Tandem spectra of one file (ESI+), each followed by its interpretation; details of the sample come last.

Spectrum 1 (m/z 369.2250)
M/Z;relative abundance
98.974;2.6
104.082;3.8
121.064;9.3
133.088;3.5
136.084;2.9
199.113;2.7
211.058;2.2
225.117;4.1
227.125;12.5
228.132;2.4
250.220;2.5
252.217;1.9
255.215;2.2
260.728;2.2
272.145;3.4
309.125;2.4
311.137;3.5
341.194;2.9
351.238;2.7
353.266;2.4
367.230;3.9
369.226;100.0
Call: Mass differences fit C2H4 to 341.194. By mass alone: 104.082 C3H10N3O+. Formula: undetermined. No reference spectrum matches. Retention time: 391 s.

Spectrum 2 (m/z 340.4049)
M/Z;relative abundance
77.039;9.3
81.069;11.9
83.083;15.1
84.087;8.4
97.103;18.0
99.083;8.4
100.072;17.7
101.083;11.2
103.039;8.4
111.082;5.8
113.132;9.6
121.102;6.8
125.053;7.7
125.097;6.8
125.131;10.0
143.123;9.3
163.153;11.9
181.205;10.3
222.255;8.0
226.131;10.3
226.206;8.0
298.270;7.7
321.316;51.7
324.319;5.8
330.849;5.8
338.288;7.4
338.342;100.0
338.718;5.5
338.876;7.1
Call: By mass alone: 113.132 C8H17+, 103.039 C4H7O3+, 81.069 C6H9+, 77.039 C6H5+. Formula: undetermined. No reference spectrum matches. Retention time: 508 s.

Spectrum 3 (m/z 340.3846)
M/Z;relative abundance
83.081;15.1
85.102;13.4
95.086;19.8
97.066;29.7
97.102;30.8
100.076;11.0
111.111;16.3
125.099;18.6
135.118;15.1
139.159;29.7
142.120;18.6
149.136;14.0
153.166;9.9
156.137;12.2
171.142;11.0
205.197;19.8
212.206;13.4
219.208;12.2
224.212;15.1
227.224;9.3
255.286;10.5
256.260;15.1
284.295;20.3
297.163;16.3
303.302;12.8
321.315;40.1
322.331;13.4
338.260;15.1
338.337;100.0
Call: By mass alone: 100.076 C5H10NO+, 97.066 C6H9O+, 95.086 C7H11+, 85.102 C6H13+. Formula: undetermined. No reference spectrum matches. Retention time: 509 s.

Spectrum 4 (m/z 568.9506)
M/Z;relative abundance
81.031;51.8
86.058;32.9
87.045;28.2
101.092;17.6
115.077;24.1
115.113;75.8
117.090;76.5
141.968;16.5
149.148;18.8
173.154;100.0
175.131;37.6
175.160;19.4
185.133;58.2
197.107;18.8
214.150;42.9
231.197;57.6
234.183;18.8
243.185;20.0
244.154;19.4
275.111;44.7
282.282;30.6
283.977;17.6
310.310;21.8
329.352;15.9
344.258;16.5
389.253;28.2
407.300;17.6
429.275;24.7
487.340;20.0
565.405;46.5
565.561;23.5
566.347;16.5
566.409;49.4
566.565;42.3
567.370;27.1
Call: By mass alone: 173.154 C10H21O2+, 87.045 C4H7O2+. Formula: undetermined. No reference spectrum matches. Retention time: 512 s.

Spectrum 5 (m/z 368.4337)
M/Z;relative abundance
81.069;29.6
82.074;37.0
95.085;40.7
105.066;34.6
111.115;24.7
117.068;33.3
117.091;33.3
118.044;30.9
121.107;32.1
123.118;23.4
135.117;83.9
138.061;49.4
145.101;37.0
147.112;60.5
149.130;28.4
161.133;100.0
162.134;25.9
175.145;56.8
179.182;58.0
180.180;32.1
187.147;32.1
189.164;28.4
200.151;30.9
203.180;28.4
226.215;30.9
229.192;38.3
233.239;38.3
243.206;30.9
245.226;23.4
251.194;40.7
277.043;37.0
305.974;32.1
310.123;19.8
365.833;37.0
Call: By mass alone: 147.112 C6H15N2O2+, 145.101 C11H13+, 135.117 C10H15+, 95.085 C7H11+, 81.069 C6H9+. Formula: undetermined. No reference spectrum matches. Retention time: 581 s.

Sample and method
Source: Homo sapiens
Acquired on: maXis
Study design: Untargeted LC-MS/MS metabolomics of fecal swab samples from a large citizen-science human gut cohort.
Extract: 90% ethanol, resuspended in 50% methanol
Clinical group: unhealthy (not otherwise specified)
Material: feces
Dataset: AmericanGut3K dataset
Accession: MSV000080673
